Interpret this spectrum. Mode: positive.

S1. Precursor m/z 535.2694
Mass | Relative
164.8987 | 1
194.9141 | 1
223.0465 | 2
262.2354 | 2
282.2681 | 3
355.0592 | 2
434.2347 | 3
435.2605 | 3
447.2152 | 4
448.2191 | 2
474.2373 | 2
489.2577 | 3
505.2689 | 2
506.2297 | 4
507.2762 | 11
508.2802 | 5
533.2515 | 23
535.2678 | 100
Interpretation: Precursor loses CO to 507.2762, CH2O2 to 489.2577. Retention 450 s.

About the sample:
Organism: Cyanobacteria
Acquired on: maXis
Method: C18 reversed phase, ESI, maXis Q-TOF
Data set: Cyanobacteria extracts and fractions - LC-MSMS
Keywords: Cyanobacteria
